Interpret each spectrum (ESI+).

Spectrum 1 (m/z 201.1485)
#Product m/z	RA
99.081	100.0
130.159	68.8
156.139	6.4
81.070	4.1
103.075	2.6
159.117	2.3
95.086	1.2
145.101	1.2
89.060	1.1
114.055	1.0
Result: Low-mass fragments fit 156.139 C9H18NO+, 99.081 C6H11O+. No confident formula. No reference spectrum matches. Retention 534 s.

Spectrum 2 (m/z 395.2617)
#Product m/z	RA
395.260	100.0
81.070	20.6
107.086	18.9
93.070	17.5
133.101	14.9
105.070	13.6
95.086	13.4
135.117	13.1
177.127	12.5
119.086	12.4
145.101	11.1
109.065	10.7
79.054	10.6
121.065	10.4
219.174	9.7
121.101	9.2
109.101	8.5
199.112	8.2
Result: Low-mass fragments fit 145.101 C11H13+, 135.117 C10H15+, 133.101 C10H13+, 121.101 C9H13+, 121.065 C8H9O+, 119.086 C9H11+, 109.101 C8H13+, 109.065 C7H9O+, 107.086 C8H11+, 105.070 C8H9+, 95.086 C7H11+, 93.070 C7H9+, 81.070 C6H9+, 79.054 C6H7+. No confident formula. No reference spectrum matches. Retention 534 s.

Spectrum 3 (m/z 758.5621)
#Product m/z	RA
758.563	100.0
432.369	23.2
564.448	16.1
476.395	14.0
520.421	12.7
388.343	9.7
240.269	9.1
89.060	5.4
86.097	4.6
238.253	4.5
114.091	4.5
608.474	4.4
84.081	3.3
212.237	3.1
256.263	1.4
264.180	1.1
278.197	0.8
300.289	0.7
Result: Low-mass fragments fit 114.091 C6H12NO+, 89.060 C4H9O2+, 86.097 C5H12N+, 84.081 C5H10N+. No confident formula. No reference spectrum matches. Retention 544 s.

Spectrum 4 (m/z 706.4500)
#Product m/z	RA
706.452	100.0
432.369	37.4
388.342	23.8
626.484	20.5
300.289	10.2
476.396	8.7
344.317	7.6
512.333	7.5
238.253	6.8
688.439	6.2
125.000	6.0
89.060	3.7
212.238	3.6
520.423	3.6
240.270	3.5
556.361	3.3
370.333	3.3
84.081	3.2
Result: Low-mass fragments fit 89.060 C4H9O2+, 84.081 C5H10N+. No confident formula. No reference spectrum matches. Retention 517 s.

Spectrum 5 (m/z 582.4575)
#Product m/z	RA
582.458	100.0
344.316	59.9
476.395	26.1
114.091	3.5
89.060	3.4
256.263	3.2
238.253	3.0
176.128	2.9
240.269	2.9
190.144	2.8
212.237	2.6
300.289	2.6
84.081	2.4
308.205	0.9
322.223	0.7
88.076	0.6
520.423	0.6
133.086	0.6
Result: Low-mass fragments fit 114.091 C6H12NO+, 89.060 C4H9O2+. No confident formula. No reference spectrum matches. Retention 538 s.

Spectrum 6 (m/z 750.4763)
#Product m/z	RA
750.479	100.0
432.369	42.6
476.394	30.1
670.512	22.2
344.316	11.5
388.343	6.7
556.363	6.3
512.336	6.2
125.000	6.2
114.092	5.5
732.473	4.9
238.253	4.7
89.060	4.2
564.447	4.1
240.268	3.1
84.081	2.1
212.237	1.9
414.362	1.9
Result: Low-mass fragments fit 114.092 C6H12NO+, 89.060 C4H9O2+. No confident formula. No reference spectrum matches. Retention 518 s.

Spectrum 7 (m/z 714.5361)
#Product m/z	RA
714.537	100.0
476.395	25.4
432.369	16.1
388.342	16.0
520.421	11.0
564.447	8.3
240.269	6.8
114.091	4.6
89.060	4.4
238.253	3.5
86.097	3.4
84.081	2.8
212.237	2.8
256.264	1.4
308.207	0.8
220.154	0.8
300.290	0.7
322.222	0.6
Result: Low-mass fragments fit 114.091 C6H12NO+, 89.060 C4H9O2+, 86.097 C5H12N+, 84.081 C5H10N+. No confident formula. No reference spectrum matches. Retention 546 s.

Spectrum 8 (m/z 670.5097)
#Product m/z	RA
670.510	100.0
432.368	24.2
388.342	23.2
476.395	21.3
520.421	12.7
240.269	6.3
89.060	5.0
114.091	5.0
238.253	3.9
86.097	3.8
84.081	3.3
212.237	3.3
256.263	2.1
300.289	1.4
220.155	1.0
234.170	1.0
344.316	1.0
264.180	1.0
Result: Low-mass fragments fit 114.091 C6H12NO+, 89.060 C4H9O2+, 86.097 C5H12N+, 84.081 C5H10N+. No confident formula. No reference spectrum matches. Retention 545 s.

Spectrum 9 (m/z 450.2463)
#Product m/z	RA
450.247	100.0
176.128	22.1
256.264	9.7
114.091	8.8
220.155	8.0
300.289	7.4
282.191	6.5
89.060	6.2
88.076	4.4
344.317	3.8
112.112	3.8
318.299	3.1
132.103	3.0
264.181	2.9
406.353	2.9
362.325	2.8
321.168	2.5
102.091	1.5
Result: Low-mass fragments fit 132.103 C6H14NO2+, 114.091 C6H12NO+, 112.112 C7H14N+, 102.091 C5H12NO+, 89.060 C4H9O2+, 88.076 C4H10NO+. No confident formula. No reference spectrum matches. Retention 511 s.

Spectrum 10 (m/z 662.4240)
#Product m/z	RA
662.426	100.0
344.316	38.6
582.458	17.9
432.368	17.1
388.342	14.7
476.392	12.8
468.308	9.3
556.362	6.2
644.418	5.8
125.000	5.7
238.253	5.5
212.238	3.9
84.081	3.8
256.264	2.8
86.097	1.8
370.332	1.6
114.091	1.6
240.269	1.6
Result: Low-mass fragments fit 84.081 C5H10N+. No confident formula. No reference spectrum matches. Retention 512 s.

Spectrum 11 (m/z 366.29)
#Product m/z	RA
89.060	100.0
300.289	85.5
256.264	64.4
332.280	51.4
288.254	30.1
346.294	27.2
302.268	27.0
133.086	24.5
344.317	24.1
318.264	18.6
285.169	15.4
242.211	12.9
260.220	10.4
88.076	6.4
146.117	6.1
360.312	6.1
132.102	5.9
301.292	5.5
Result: Low-mass fragments fit 133.086 C6H13O3+, 132.102 C6H14NO2+, 89.060 C4H9O2+, 88.076 C4H10NO+. No confident formula. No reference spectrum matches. Retention 544 s.

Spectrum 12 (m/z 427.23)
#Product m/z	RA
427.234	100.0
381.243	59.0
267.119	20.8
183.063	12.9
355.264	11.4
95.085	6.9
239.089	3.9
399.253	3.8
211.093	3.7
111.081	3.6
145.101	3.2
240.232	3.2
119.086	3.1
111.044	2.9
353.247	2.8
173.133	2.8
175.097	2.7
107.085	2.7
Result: Low-mass fragments fit 145.101 C11H13+, 119.086 C9H11+, 111.081 C7H11O+, 95.085 C7H11+. No confident formula. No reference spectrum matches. Retention 514 s.

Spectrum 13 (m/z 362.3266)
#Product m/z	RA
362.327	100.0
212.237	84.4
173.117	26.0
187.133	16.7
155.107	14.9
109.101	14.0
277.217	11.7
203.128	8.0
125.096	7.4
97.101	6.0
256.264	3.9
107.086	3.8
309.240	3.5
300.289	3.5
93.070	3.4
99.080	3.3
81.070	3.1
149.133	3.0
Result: Low-mass fragments fit 155.107 C9H15O2+, 125.096 C8H13O+, 109.101 C8H13+, 97.101 C7H13+. No confident formula. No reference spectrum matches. Retention 548 s.

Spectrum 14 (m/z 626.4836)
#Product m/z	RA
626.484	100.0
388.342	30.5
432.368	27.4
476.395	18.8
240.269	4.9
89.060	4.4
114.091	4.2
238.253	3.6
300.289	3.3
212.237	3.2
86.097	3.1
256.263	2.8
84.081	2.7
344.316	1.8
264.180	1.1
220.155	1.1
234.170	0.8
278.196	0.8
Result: Low-mass fragments fit 114.091 C6H12NO+, 89.060 C4H9O2+, 86.097 C5H12N+, 84.081 C5H10N+. No confident formula. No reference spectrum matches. Retention 544 s.

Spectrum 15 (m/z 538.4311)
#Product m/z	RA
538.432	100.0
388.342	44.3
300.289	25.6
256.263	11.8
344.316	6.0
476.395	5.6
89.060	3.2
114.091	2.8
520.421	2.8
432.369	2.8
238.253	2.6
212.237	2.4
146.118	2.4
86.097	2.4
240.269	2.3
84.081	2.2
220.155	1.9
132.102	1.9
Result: Low-mass fragments fit 146.118 C7H16NO2+, 114.091 C6H12NO+, 89.060 C4H9O2+, 86.097 C5H12N+. No confident formula. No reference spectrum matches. Retention 542 s.

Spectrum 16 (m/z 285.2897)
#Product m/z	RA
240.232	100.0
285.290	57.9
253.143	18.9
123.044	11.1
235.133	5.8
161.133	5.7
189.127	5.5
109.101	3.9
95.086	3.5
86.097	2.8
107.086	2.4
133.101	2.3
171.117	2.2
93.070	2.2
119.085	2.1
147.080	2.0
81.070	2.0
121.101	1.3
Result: No confident formula. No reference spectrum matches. Retention 525 s.

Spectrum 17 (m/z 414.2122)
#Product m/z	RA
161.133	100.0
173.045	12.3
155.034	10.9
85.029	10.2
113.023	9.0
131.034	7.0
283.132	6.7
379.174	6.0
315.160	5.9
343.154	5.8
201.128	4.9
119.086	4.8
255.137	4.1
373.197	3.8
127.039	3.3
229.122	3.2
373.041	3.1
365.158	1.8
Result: Low-mass fragments fit 161.133 C12H17+, 155.034 C7H7O4+, 131.034 C5H7O4+, 113.023 C5H5O3+, 85.029 C4H5O2+. No confident formula. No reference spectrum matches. Retention 522 s.

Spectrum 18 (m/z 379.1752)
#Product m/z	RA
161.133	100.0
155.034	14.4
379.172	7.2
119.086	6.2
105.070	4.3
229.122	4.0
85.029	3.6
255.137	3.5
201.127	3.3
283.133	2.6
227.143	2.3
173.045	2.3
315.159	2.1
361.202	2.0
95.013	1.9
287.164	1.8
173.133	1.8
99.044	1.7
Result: Low-mass fragments fit 161.133 C12H17+, 119.086 C9H11+. No confident formula. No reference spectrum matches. Retention 521 s.

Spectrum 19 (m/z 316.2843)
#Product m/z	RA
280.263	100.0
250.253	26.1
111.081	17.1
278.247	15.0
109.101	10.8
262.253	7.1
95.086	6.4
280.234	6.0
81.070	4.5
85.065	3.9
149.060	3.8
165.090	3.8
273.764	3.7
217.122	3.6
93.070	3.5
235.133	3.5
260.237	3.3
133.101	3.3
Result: Low-mass fragments fit 111.081 C7H11O+, 109.101 C8H13+, 95.086 C7H11+. No confident formula. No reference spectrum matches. Retention 542 s.

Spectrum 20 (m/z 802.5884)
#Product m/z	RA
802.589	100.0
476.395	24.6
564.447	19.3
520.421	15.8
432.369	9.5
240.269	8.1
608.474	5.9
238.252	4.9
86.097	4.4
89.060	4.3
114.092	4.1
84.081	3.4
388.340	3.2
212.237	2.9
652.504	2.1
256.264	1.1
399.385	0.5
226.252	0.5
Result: Low-mass fragments fit 114.092 C6H12NO+, 89.060 C4H9O2+, 86.097 C5H12N+, 84.081 C5H10N+. No confident formula. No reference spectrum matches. Retention 547 s.

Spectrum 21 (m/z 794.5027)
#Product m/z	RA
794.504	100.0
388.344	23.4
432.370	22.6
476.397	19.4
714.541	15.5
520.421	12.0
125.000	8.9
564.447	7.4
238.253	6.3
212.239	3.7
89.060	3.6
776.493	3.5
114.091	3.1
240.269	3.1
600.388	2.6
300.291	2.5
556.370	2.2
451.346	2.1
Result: Low-mass fragments fit 114.091 C6H12NO+, 89.060 C4H9O2+. No confident formula. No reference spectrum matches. Retention 521 s.

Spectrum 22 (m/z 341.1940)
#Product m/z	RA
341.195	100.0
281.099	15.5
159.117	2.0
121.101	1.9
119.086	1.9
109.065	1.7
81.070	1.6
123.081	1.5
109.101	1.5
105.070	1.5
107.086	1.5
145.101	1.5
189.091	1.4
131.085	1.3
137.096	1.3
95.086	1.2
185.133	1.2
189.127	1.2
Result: Low-mass fragments fit 159.117 C12H15+, 145.101 C11H13+, 137.096 C9H13O+, 131.085 C10H11+, 123.081 C8H11O+, 121.101 C9H13+, 119.086 C9H11+, 109.101 C8H13+, 109.065 C7H9O+, 107.086 C8H11+, 105.070 C8H9+, 95.086 C7H11+, 81.070 C6H9+. No confident formula. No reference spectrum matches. Retention 534 s.

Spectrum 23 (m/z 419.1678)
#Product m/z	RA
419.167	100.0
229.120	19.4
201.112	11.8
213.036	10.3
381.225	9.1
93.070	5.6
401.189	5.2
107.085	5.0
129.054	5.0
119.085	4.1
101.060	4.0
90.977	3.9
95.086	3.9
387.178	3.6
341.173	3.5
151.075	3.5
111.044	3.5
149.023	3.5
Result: Low-mass fragments fit 119.085 C9H11+, 107.085 C8H11+, 101.060 C5H9O2+, 95.086 C7H11+, 93.070 C7H9+. No confident formula. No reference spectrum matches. Retention 528 s.

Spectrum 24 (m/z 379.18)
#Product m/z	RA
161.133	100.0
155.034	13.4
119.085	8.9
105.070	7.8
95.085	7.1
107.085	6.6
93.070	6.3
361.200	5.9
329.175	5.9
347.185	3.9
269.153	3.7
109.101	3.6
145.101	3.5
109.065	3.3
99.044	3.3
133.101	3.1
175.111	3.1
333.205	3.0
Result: Low-mass fragments fit 161.133 C12H17+, 155.034 C7H7O4+, 119.085 C9H11+, 107.085 C8H11+, 105.070 C8H9+, 95.085 C7H11+, 93.070 C7H9+. No confident formula. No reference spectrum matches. Retention 535 s.

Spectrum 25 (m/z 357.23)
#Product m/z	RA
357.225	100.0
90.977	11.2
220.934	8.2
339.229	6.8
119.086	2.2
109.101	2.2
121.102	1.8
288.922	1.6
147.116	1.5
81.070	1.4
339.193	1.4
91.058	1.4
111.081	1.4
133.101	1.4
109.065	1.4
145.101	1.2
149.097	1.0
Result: Low-mass fragments fit 149.097 C10H13O+, 147.116 C11H15+, 145.101 C11H13+, 133.101 C10H13+, 121.102 C9H13+, 119.086 C9H11+, 111.081 C7H11O+, 109.101 C8H13+, 109.065 C7H9O+, 81.070 C6H9+. No confident formula. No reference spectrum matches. Retention 550 s.

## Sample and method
Source given for the study: environmental samples
Mass spectrometer: Q Exactive
Setting: coral reef
Material: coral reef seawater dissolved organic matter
Extract: PPL solid phase extraction
Title: Coral Reef DOM - HRAMP
Accession: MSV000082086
